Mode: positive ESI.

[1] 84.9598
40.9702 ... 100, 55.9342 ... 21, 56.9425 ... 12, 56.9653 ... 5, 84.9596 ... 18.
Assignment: Likely inorganic or metal-containing ion.

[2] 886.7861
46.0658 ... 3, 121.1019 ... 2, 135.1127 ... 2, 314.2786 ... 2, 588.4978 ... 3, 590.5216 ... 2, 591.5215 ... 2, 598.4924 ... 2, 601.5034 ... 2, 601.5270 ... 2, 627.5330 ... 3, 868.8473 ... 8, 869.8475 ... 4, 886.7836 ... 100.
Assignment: Best ion formula, uncertain: C56H104NO6+.

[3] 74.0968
44.0500 ... 35 C2H6N+ (C2H6 lost), 45.0577 ... 5, 46.0655 ... 100 C2H8N+ (C2H4 lost), 74.0964 ... 14 precursor.
Assignment: Composition C4H12N+; not identified further. May be an in-source fragment.

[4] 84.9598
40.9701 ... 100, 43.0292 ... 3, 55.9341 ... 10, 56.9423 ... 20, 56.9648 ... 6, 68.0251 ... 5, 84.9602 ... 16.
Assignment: Likely inorganic or metal-containing ion.

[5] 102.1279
41.0388 ... 15 C3H5+ (C3H11N lost), 44.0499 ... 7 C2H6N+ (C4H10 lost), 46.0654 ... 31 C2H8N+ (C4H8 lost), 57.0698 ... 5 C4H9+ (C2H7N lost), 58.0655 ... 100 C3H8N+ (C3H8 lost), 72.0446 ... 3, 72.0807 ... 16 C4H10N+ (C2H6 lost), 74.0966 ... 40 C4H12N+ (C2H4 lost), 102.1282 ... 30 precursor.
Assignment: [M+H]+ of C6H15N, probably Triethylamine, CCN(CC)CC.
Candidates for C6H15N [M+H]+, with the chance of each: Triethylamine, CCN(CC)CC (0.80) | none of these (0.20)

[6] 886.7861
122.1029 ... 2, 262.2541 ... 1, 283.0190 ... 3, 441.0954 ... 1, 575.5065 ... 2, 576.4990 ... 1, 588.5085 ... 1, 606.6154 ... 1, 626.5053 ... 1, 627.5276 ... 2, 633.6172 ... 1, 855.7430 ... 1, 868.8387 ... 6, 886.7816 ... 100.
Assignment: Best ion formula, uncertain: C56H104NO6+.

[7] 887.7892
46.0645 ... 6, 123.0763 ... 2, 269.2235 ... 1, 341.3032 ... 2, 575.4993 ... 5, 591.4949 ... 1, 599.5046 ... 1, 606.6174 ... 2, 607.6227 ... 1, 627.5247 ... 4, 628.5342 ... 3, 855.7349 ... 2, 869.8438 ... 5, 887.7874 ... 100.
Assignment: Best ion formula, uncertain: C56H104NO6+. The selected precursor is its M+1 isotope peak.

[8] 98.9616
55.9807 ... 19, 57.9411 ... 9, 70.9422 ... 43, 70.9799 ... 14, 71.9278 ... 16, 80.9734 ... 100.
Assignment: Likely inorganic or metal-containing ion.

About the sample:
Species: Homo sapiens
Acquired on: 6545 Q-TOF LC/MS
Dose: 40 uL injection
Dataset: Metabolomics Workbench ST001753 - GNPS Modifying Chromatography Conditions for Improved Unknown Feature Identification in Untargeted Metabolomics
